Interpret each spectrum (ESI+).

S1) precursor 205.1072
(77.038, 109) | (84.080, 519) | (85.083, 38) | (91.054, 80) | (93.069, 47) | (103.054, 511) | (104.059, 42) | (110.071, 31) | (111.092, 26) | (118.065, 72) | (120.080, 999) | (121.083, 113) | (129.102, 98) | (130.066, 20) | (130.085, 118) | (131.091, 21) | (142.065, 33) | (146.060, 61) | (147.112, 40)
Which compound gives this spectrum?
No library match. Tentative formulas, best first: C10H13N4O+ (score 0.30, explains 81%). Low-mass fragments fit 129.102 C6H13N2O+, 120.080 C8H10N+, 118.065 C8H8N+, 84.080 C5H10N+. Possible markers: 120.080 (phenylalanine immonium), 84.080 (lysine or pipecolate immonium). It comes off at 32 s.

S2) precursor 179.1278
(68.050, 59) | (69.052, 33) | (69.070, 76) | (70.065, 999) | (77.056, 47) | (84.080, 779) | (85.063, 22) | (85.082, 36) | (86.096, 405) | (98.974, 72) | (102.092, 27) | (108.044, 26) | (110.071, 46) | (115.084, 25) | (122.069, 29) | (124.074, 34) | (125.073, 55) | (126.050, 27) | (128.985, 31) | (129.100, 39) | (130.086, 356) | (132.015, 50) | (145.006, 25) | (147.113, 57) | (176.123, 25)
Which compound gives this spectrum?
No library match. Tentative formulas, best first: C9H15N4+ (score 0.29, explains 53%). Low-mass fragments fit 86.096 C5H12N+, 84.080 C5H10N+, 70.065 C4H8N+, 68.050 C4H6N+. Possible markers: 86.096 (leucine or isoleucine immonium), 84.080 (lysine or pipecolate immonium), 70.065 (proline immonium). It comes off at 34 s.

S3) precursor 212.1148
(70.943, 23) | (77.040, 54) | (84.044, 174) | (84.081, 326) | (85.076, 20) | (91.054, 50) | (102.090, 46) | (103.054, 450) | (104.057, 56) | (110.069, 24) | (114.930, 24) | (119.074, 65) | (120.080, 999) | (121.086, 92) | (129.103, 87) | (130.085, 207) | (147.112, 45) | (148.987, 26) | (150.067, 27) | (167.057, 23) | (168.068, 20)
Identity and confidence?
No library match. Formula: undetermined. Low-mass fragments fit 129.103 C6H13N2O+, 120.080 C8H10N+, 103.054 C8H7+, 91.054 C7H7+, 84.081 C5H10N+. Possible markers: 120.080 (phenylalanine immonium), 84.081 (lysine or pipecolate immonium). It comes off at 34 s.

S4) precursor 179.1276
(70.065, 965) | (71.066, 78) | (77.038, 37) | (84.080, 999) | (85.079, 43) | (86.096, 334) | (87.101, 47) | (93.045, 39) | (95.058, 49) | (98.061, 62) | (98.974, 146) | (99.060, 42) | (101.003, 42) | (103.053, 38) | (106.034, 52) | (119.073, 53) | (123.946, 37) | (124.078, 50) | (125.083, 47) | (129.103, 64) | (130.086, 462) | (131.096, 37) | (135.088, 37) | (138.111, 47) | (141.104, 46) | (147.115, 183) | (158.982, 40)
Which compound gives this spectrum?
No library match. Formula: undetermined. Low-mass fragments fit 86.096 C5H12N+, 84.080 C5H10N+, 70.065 C4H8N+. Possible markers: 86.096 (leucine or isoleucine immonium), 84.080 (lysine or pipecolate immonium), 70.065 (proline immonium). It comes off at 35 s.

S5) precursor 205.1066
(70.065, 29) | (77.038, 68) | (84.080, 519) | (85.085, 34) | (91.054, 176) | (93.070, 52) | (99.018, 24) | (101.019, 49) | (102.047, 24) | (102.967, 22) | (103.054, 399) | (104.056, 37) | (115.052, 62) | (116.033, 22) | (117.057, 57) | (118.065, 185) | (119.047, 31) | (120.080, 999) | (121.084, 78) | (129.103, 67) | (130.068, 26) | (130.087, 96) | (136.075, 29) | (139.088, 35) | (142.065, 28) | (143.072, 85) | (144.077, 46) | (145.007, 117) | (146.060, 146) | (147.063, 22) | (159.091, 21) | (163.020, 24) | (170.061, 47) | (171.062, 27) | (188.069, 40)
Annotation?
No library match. Tentative formulas, best first: C10H13N4O+ (score 0.11, explains 68%). Low-mass fragments fit 130.087 C6H12NO2+, 120.080 C8H10N+, 93.070 C7H9+, 84.080 C5H10N+. Possible markers: 120.080 (phenylalanine immonium), 84.080 (lysine or pipecolate immonium). It comes off at 35 s.

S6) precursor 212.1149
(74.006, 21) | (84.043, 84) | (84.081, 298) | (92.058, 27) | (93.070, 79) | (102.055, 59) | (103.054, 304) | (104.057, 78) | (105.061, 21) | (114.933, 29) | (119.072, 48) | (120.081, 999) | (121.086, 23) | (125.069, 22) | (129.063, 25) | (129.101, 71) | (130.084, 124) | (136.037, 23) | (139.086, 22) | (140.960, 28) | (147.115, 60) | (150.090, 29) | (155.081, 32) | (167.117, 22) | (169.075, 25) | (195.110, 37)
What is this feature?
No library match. Formula: undetermined. Low-mass fragments fit 120.081 C8H10N+, 103.054 C8H7+, 93.070 C7H9+, 84.081 C5H10N+. Possible markers: 120.081 (phenylalanine immonium), 84.081 (lysine or pipecolate immonium). It comes off at 36 s.

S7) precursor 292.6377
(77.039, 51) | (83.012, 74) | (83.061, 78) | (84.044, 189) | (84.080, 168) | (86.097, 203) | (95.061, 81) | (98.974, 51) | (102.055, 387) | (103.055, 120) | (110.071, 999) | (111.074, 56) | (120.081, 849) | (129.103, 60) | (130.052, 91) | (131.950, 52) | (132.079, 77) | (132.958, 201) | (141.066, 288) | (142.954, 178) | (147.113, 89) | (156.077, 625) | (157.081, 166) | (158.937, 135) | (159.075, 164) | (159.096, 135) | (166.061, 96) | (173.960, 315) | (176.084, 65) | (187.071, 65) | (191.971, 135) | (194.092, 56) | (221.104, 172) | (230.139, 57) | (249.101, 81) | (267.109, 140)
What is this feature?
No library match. Formula: undetermined. Low-mass fragments fit 86.097 C5H12N+, 84.080 C5H10N+, 84.044 C4H6NO+, 83.061 C4H7N2+, 83.012 C4H3O2+, 77.039 C6H5+. Possible markers: 86.097 (leucine or isoleucine immonium), 84.080 (lysine or pipecolate immonium), 84.044 (glutamate or glutamine fragment). It comes off at 38 s.

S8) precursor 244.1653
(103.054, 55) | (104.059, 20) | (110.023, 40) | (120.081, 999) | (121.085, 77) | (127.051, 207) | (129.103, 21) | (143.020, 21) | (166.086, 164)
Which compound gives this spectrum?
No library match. Tentative formulas, best first: C11H22N3O3+ (score 0.27, explains 73%). Low-mass fragments fit 120.081 C8H10N+. Possible markers: 120.081 (phenylalanine immonium). It comes off at 38 s.

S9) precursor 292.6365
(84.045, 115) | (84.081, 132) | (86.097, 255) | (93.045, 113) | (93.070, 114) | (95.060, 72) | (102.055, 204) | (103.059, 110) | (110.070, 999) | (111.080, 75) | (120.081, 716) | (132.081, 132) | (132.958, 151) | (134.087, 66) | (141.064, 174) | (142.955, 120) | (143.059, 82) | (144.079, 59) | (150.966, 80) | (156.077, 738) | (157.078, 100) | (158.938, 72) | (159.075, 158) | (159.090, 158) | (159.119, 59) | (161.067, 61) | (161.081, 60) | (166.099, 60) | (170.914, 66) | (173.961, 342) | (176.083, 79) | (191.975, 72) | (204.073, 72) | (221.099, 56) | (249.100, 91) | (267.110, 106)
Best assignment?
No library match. Formula: undetermined. Low-mass fragments fit 86.097 C5H12N+, 84.081 C5H10N+. Possible markers: 86.097 (leucine or isoleucine immonium). It comes off at 40 s.

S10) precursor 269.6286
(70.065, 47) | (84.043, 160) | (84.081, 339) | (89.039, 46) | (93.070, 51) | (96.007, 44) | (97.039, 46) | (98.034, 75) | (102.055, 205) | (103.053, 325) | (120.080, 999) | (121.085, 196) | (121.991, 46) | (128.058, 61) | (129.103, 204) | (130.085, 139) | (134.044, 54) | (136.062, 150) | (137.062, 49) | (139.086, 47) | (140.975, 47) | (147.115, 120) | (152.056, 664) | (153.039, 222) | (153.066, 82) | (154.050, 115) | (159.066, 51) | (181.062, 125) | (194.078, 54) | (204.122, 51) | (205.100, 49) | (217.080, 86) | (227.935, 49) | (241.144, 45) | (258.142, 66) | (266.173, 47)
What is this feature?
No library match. Formula: undetermined. It comes off at 41 s.

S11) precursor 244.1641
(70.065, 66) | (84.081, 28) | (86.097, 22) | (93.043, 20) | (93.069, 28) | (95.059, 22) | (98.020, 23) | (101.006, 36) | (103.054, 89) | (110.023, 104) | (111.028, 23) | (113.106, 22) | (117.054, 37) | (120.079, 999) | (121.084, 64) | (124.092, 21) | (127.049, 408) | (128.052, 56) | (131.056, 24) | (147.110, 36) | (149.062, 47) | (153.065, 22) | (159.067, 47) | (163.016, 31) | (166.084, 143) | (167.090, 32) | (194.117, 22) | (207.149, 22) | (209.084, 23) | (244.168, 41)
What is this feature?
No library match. Formula: undetermined. Low-mass fragments fit 127.049 C5H7N2O2+, 70.065 C4H8N+. It comes off at 42 s.

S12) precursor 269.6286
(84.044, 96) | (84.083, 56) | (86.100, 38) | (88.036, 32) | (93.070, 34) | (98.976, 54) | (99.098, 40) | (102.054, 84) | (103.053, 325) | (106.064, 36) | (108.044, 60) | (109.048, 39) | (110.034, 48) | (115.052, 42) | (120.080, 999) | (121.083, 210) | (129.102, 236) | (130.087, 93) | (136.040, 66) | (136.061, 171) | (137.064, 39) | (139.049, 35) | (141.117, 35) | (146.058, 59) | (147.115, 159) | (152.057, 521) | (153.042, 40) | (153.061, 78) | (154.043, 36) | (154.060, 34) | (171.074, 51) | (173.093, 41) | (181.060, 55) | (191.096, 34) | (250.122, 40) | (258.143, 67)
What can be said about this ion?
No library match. Formula: undetermined. It comes off at 43 s.

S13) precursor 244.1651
(70.065, 58) (C4H8N+) | (81.032, 45) | (84.044, 43) (C4H6NO+) | (84.078, 148) | (96.047, 41) | (101.010, 215) | (101.976, 50) | (107.050, 44) | (110.024, 111) (C5H4NO2+) | (110.073, 44) | (111.986, 50) | (113.110, 45) | (116.926, 48) | (117.052, 52) | (119.072, 41) | (120.080, 432) (C8H10N+) | (121.087, 43) | (123.087, 44) | (127.049, 999) (C5H7N2O2+) | (130.088, 54) | (131.056, 65) | (140.959, 48) | (143.017, 64) | (145.008, 258) | (147.114, 94) | (147.128, 123) | (148.937, 45) | (149.062, 51) | (153.063, 47) | (154.076, 43) | (163.020, 60) | (166.085, 129) (C9H12NO2+) | (167.982, 50) | (169.870, 43) | (191.128, 42) | (207.921, 43)
What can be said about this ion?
Ion formula probably C11H22N3O3+. Estimated probability 0.54. It comes off at 44 s.

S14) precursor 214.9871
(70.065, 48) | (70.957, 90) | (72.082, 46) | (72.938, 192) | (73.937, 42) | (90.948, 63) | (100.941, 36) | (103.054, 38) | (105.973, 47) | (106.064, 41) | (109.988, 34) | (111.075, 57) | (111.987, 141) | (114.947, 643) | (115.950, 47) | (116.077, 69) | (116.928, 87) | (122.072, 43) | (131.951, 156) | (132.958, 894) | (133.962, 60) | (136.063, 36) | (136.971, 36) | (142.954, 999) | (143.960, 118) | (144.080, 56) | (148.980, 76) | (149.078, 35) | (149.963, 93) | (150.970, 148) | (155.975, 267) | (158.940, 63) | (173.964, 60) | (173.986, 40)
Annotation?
Likely inorganic or metal-containing ion. Estimated probability 0.80. It comes off at 45 s.

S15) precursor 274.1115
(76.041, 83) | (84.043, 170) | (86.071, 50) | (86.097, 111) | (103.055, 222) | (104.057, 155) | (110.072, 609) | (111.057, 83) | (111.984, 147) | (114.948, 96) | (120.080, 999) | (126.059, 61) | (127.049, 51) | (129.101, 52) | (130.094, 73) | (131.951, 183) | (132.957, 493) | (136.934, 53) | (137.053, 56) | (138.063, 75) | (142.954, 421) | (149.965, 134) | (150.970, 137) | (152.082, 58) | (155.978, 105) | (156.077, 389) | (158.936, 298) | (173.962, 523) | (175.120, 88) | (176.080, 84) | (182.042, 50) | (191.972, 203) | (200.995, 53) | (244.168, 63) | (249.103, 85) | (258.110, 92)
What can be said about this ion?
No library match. Formula: undetermined. Low-mass fragments fit 127.049 C5H7N2O2+, 120.080 C8H10N+, 103.055 C8H7+, 86.097 C5H12N+. Possible markers: 120.080 (phenylalanine immonium). It comes off at 45 s.

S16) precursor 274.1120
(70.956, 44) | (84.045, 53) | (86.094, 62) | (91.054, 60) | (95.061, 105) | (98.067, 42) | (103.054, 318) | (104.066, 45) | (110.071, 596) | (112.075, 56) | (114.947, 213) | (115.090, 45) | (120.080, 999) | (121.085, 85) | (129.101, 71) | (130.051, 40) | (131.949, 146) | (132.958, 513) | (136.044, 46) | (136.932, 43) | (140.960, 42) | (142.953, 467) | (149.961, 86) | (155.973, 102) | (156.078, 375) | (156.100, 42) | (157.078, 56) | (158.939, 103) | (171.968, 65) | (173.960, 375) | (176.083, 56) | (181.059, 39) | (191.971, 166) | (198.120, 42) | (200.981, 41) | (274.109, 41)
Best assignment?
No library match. Formula: undetermined. Low-mass fragments fit 120.080 C8H10N+, 110.071 C5H8N3+, 103.054 C8H7+, 95.061 C5H7N2+, 91.054 C7H7+. Possible markers: 120.080 (phenylalanine immonium), 110.071 (histidine immonium). It comes off at 46 s.

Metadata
Source: Pseudomonas aeruginosa
Acquired on: impact
Study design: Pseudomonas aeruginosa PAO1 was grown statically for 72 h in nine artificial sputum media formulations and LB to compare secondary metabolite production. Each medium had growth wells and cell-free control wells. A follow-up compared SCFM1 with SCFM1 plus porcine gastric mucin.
Strain: PAO1
Medium: ASMDM artificial sputum medium
Time: 72 h
Setting: static 24-well plate, 37 C
Porcine gastric mucin % w/v: 1
Study: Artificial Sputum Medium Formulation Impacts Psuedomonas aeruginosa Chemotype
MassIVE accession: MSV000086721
